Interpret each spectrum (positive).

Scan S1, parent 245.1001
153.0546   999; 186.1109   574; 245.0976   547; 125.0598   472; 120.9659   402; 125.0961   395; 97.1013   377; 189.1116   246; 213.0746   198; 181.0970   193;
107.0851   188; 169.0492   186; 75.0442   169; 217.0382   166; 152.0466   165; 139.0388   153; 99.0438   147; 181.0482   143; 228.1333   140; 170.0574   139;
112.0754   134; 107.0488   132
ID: Losses from the precursor: CH4O to 213.0746. By mass alone: 153.0546 C8H9O3+, 107.0851 C8H11+, 97.1013 C7H13+. tR 0.5 min.

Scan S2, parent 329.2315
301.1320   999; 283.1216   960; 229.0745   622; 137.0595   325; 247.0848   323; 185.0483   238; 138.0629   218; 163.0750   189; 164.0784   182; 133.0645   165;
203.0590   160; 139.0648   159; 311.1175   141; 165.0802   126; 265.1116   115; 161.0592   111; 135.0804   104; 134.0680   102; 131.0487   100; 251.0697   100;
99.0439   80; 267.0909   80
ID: Best ion formula, uncertain: C18H33O5+. Another ion of the same compound would help confirm this. Some main peaks are unassigned, so the spectrum may be mixed. tR 3.0 min.

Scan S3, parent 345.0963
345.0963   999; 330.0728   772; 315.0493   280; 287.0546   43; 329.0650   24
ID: Fragments: 315.0493 C16H11O7+, 287.0546 C15H11O6+. Tentatively Pachypodol, COc1cc(O)c2c(=O)c(OC)c(-c3ccc(O)c(OC)c3)oc2c1 (C18H16O7, [M+H]+). Likely class: Flavonoids. (p = 0.51). tR 5.0 min.
Candidates for C18H16O7 [M+H]+, with the chance of each: Pachypodol, COc1cc(O)c2c(=O)c(OC)c(-c3ccc(O)c(OC)c3)oc2c1, p=0.51; Ayanin, COc1cc(O)c2c(=O)c(OC)c(-c3ccc(OC)c(O)c3)oc2c1, p=0.11; not listed, p=0.38

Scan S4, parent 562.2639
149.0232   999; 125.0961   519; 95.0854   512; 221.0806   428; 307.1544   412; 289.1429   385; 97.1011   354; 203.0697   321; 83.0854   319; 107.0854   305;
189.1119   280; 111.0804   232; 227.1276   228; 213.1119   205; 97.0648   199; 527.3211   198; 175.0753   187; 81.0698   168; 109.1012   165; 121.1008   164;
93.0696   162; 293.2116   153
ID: Fragment formulas: 307.1544 C17H23O5+, 221.0806 C12H13O4+, 149.0232 C8H5O3+, 95.0854 C7H11+. Likely formula C29H36O10 ([M+NH4]+, ion C29H40NO10+). (p = 0.87). tR 5.4 min.

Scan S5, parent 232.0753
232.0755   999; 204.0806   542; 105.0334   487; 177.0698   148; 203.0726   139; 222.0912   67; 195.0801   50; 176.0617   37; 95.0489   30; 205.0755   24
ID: Losses from the precursor: CO to 204.0806. Fragments: 204.0806 C15H10N+, 105.0334 C7H5O+. Likely 2-Cyano-3,3-diphenylacrylic acid, N#CC(C(=O)O)=C(c1ccccc1)c1ccccc1 (C16H11NO2, [M+H-H2O]+). Likely class: Benzene and substituted derivatives. (p = 0.80). tR 6.3 min.
Candidates for C16H11NO2 [M+H-H2O]+, with the chance of each: 2-Cyano-3,3-diphenylacrylic acid, N#CC(C(=O)O)=C(c1ccccc1)c1ccccc1, p=0.80; not listed, p=0.20

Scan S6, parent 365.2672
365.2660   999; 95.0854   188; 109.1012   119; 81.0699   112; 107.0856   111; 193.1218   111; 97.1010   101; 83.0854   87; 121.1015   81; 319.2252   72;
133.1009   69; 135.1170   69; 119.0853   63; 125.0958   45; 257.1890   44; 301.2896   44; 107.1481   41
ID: Losses from the precursor: C2H6O to 319.2252. Best ion formula, uncertain: C22H37O4+. Another ion of the same compound would help confirm this. (p = 0.61). tR 7.0 min.

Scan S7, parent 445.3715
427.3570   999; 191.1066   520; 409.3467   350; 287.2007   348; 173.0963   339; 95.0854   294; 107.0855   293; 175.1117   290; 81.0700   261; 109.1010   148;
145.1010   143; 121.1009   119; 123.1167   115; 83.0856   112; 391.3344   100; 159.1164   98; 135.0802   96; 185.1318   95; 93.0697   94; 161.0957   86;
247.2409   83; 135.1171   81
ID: By mass alone: 107.0855 C8H11+, 95.0854 C7H11+, 81.0700 C6H9+. tR 7.5 min.

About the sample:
Source given for the study: Homo sapiens
Instrument: Q Exactive
Setting: house
Extract: ethanol
Material: surface swab
Study: Homechem LCMS data
Keywords: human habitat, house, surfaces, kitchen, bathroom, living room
